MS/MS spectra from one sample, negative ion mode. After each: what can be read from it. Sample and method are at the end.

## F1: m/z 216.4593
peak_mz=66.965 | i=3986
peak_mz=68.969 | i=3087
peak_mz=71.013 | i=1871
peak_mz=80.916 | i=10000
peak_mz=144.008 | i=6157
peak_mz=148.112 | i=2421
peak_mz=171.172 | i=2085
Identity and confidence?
No confident match or formula. RT = 312 s Collision energy 35.

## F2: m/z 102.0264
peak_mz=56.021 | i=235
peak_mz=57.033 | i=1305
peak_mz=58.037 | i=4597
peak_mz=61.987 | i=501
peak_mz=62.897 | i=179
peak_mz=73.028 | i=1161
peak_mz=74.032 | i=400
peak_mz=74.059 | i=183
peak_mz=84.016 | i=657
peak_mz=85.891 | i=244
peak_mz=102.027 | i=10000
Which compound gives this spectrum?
Mass differences fit H2O to 84.016, CO2 to 58.037. RT = 315 s Collision energy 35.

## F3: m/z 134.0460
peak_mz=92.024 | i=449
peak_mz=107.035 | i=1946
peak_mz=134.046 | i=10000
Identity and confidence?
Likely Adenine, Nc1nc[nH]c2ncnc1-2 (C5H5N5, [M-H]-). A better scan would help confirm this. RT = 315 s Collision energy 35.
Peak assignments: 92.024 C4H2N3- (loss of CH2N2); 107.035 C4H3N4- (loss of HCN); 134.046 C5H4N5- precursor
Structure candidates for C5H5N5 [M-H]-, most likely first: Adenine, Nc1nc[nH]c2ncnc1-2 86%; something else 14%

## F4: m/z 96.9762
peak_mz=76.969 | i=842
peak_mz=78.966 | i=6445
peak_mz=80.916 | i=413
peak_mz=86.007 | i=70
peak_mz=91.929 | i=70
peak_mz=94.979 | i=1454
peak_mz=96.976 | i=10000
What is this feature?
Reads as inorganic or metal-containing ion. RT = 321 s Collision energy 35.

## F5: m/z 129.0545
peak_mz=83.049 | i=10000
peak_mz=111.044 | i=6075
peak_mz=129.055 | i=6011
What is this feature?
Ion formula probably C6H9O3-. A better scan would help confirm this. RT = 322 s Collision energy 35.
Peak assignments: 83.049 C5H7O- (loss of CH2O2); 111.044 C6H7O2- (loss of H2O); 129.055 C6H9O3- precursor

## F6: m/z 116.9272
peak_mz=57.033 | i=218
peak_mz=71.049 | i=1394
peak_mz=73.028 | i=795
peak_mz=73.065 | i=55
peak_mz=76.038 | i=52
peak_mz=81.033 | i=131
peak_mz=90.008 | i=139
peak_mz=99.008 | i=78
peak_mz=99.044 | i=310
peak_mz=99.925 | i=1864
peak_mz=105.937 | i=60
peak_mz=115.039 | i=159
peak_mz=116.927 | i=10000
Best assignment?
No annotation. RT = 333 s Collision energy 35.

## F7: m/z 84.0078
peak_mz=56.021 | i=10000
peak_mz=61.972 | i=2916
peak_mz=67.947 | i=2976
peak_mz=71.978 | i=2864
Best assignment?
Reads as inorganic or metal-containing ion. RT = 339 s Collision energy 35.

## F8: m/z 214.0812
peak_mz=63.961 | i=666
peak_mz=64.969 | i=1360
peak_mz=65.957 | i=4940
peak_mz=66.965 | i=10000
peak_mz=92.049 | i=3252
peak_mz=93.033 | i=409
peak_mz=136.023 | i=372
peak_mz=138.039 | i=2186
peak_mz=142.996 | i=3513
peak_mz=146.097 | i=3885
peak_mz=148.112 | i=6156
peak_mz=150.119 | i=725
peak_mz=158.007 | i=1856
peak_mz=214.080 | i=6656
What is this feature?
By mass alone: 142.996 C5H3O5-. The spectrum may be mixed. RT = 346 s Collision energy 35.

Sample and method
MS platform: Q Exactive
Sample: method: HILIC negative mode DDA; material: standard mix of compounds in water; run type: standard; chromatography: HILIC; SeQuant ZIC- pHILIC (150 x 2.1mm,5um); sample source: Standards
Study: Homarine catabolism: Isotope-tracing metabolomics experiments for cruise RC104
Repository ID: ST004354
